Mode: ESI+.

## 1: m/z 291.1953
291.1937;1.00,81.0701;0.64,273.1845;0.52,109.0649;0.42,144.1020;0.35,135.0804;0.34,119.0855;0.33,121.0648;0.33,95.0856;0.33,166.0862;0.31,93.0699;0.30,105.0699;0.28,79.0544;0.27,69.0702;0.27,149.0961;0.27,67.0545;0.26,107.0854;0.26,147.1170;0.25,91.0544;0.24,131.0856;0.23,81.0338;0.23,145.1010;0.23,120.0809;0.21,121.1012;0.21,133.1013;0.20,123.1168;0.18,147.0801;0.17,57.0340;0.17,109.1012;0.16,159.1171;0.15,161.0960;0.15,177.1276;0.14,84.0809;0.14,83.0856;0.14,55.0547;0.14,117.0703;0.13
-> Mass differences fit H2O to 273.1845. Low-mass fragments fit 159.1171 C12H15+, 147.1170 C11H15+, 145.1010 C11H13+, 131.0856 C10H11+, 123.1168 C9H15+, 119.0855 C9H11+, 117.0703 C9H9+, 109.1012 C8H13+, 107.0854 C8H11+, 105.0699 C8H9+, 95.0856 C7H11+, 93.0699 C7H9+, 91.0544 C7H7+, 84.0809 C5H10N+, 83.0856 C6H11+, 81.0701 C6H9+, 81.0338 C5H5O+, 79.0544 C6H7+, 69.0702 C5H9+, 67.0545 C5H7+, 57.0340 C3H5O+, 55.0547 C4H7+. Often a marker: 91.0544 (benzyl or tropylium), 84.0809 (lysine or pipecolate immonium); isomers are possible. RT = 3.0 min

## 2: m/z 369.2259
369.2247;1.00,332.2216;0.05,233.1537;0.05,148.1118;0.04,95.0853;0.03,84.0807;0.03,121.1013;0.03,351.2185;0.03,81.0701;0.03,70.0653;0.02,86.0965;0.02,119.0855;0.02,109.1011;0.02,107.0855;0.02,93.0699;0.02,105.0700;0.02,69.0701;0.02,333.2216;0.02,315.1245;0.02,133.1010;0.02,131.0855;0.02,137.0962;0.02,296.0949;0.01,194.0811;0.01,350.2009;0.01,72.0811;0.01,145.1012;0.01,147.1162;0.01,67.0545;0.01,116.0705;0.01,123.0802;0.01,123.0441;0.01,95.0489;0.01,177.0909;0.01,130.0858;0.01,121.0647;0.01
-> Low-mass fragments fit 148.1118 C10H14N+, 147.1162 C11H15+, 145.1012 C11H13+, 131.0855 C10H11+, 119.0855 C9H11+, 116.0705 C5H10NO2+, 109.1011 C8H13+, 107.0855 C8H11+, 105.0700 C8H9+, 95.0853 C7H11+, 93.0699 C7H9+, 86.0965 C5H12N+, 84.0807 C5H10N+, 81.0701 C6H9+, 72.0811 C4H10N+, 70.0653 C4H8N+, 69.0701 C5H9+, 67.0545 C5H7+. Often a marker: 86.0965 (leucine or isoleucine immonium), 84.0807 (lysine or pipecolate immonium), 70.0653 (proline immonium); isomers are possible. RT = 3.0 min

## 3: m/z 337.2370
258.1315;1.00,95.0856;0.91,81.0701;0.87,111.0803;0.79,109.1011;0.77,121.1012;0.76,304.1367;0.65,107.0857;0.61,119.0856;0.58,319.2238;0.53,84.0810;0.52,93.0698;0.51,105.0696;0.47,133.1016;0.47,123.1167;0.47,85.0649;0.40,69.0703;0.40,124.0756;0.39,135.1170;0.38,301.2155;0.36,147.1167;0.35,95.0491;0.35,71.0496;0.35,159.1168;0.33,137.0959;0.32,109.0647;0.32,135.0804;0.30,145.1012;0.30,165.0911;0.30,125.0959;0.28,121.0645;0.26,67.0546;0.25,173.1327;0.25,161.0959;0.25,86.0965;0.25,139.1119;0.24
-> Mass differences fit 2 H2O to 301.2155. Low-mass fragments fit 173.1327 C13H17+, 159.1168 C12H15+, 147.1167 C11H15+, 145.1012 C11H13+, 139.1119 C9H15O+, 135.1170 C10H15+, 123.1167 C9H15+, 119.0856 C9H11+, 109.1011 C8H13+, 107.0857 C8H11+, 105.0696 C8H9+, 95.0856 C7H11+, 93.0698 C7H9+, 86.0965 C5H12N+, 85.0649 C5H9O+, 84.0810 C5H10N+, 81.0701 C6H9+, 71.0496 C4H7O+, 69.0703 C5H9+, 67.0546 C5H7+. Often a marker: 86.0965 (leucine or isoleucine immonium), 84.0810 (lysine or pipecolate immonium); isomers are possible. RT = 3.0 min

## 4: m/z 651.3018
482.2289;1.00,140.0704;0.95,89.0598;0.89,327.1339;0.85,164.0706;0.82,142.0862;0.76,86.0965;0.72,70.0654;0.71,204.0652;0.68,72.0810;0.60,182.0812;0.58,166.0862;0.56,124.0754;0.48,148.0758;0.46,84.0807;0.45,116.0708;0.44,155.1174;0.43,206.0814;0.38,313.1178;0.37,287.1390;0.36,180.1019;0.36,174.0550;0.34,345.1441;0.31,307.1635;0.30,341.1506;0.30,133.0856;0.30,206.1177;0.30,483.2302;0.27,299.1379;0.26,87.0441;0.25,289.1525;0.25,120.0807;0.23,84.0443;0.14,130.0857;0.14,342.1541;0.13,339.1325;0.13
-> Ion formula probably C34H43N4O9+. Confidence 0.50. RT = 3.0 min.
Fragment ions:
482.2289 = C26H32N3O6+
345.1441 = C18H21N2O5+
341.1506 = C19H21N2O4+
339.1325 = C19H19N2O4+
327.1339 = C18H19N2O4+
313.1178 = C17H17N2O4+
307.1635 = C16H23N2O4+
299.1379 = C17H19N2O3+
287.1390 = C16H19N2O3+
206.1177 = C12H16NO2+
206.0814 = C11H12NO3+
204.0652 = C11H10NO3+
182.0812 = C9H12NO3+
180.1019 = C10H14NO2+
174.0550 = C10H8NO2+
166.0862 = C9H12NO2+
164.0706 = C9H10NO2+
155.1174 = C8H15N2O+
148.0758 = C9H10NO+
142.0862 = C7H12NO2+
140.0704 = C7H10NO2+
130.0857 = C6H12NO2+
124.0754 = C7H10NO+
120.0807 = C8H10N+
116.0708 = C5H10NO2+
87.0441 = C4H7O2+
86.0965 = C5H12N+
84.0807 = C5H10N+
84.0443 = C4H6NO+
72.0810 = C4H10N+
70.0654 = C4H8N+

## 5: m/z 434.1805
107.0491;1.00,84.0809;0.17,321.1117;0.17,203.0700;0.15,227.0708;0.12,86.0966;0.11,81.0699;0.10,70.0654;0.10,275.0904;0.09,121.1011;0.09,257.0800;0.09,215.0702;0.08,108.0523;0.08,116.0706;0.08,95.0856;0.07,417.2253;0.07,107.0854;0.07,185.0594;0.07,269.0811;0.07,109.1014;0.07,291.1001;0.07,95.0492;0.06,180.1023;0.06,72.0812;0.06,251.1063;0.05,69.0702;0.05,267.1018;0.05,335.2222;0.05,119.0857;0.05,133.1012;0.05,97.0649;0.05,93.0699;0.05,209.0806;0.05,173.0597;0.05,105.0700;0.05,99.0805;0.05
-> Likely formula C22H24O8 ([M+NH4]+, ion C22H28NO8+). This scan alone may not settle the call. Confidence 0.87. RT = 3.0 min.
Fragment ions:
321.1117 = C20H17O4+
291.1001 = C19H15O3+
275.0904 = C15H15O5+
269.0811 = C16H13O4+
267.1018 = C17H15O3+
257.0800 = C15H13O4+
251.1063 = C17H15O2+
227.0708 = C14H11O3+
215.0702 = C13H11O3+
209.0806 = C11H13O4+
203.0700 = C12H11O3+
185.0594 = C12H9O2+
180.1023 = C10H14NO2+
173.0597 = C11H9O2+
119.0857 = C9H11+
109.1014 = C8H13+
107.0854 = C8H11+
107.0491 = C7H7O+
105.0700 = C8H9+
99.0805 = C6H11O+
97.0649 = C6H9O+
95.0856 = C7H11+
95.0492 = C6H7O+
93.0699 = C7H9+
81.0699 = C6H9+
69.0702 = C5H9+

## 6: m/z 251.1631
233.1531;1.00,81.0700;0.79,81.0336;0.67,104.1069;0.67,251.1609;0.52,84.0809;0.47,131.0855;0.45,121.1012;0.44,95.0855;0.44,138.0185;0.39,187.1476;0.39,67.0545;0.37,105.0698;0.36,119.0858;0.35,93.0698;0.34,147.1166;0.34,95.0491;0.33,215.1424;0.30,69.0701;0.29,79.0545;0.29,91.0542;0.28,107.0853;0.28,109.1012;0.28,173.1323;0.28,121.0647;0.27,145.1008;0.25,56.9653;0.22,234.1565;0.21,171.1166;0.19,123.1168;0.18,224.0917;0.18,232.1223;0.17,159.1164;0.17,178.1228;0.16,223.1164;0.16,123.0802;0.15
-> Mass differences fit H2O to 233.1531, 2 H2O to 215.1424, CH2O2 + H2O to 187.1476. Low-mass fragments fit 173.1323 C13H17+, 159.1164 C12H15+, 147.1166 C11H15+, 145.1008 C11H13+, 131.0855 C10H11+, 123.1168 C9H15+, 119.0858 C9H11+, 109.1012 C8H13+, 107.0853 C8H11+, 105.0698 C8H9+, 104.1069 C5H14NO+, 95.0855 C7H11+, 93.0698 C7H9+, 91.0542 C7H7+, 84.0809 C5H10N+, 81.0700 C6H9+, 81.0336 C5H5O+, 79.0545 C6H7+, 69.0701 C5H9+, 67.0545 C5H7+. Often a marker: 104.1069 (choline), 91.0542 (benzyl or tropylium), 84.0809 (lysine or pipecolate immonium); isomers are possible. RT = 3.0 min

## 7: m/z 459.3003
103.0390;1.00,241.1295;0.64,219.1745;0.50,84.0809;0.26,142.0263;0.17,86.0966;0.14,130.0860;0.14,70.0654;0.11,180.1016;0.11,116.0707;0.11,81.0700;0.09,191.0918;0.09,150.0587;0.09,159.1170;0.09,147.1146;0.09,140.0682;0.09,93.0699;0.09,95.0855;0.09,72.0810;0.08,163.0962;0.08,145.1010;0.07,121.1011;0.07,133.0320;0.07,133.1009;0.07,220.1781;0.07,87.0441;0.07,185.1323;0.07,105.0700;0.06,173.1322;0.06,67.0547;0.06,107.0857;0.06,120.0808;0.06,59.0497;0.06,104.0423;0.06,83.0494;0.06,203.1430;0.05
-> Low-mass fragments fit 173.1322 C13H17+, 159.1170 C12H15+, 145.1010 C11H13+, 120.0808 C8H10N+, 116.0707 C5H10NO2+, 107.0857 C8H11+, 105.0700 C8H9+, 103.0390 C4H7O3+, 95.0855 C7H11+, 93.0699 C7H9+, 87.0441 C4H7O2+, 86.0966 C5H12N+, 84.0809 C5H10N+, 83.0494 C5H7O+, 81.0700 C6H9+, 72.0810 C4H10N+, 70.0654 C4H8N+, 67.0547 C5H7+, 59.0497 C3H7O+. Often a marker: 84.0809 (lysine or pipecolate immonium); isomers are possible. RT = 3.0 min

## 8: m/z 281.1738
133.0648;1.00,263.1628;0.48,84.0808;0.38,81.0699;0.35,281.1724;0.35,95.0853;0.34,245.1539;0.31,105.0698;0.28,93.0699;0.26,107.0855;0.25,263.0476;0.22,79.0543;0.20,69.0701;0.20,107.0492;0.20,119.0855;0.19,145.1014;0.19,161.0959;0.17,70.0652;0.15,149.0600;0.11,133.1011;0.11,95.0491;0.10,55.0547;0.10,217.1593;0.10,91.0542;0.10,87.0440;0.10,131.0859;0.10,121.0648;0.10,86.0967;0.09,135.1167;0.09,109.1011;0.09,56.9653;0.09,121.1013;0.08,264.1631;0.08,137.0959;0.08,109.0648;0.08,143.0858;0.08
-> Mass differences fit H2O to 263.1628, 2 H2O to 245.1539. Low-mass fragments fit 145.1014 C11H13+, 135.1167 C10H15+, 131.0859 C10H11+, 119.0855 C9H11+, 109.1011 C8H13+, 107.0855 C8H11+, 107.0492 C7H7O+, 105.0698 C8H9+, 95.0853 C7H11+, 93.0699 C7H9+, 91.0542 C7H7+, 87.0440 C4H7O2+, 86.0967 C5H12N+, 84.0808 C5H10N+, 81.0699 C6H9+, 79.0543 C6H7+, 70.0652 C4H8N+, 69.0701 C5H9+, 55.0547 C4H7+. Often a marker: 84.0808 (lysine or pipecolate immonium), 70.0652 (proline immonium); isomers are possible. RT = 3.0 min

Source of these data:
Sample origin: Mus musculus
Instrument: Q Exactive
Study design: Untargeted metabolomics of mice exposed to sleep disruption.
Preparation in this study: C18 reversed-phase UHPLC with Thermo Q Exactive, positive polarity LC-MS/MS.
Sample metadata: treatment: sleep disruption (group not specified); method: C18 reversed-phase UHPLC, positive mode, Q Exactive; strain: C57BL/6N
Project: ONR MouseStudy
Keywords: Sleep disruption
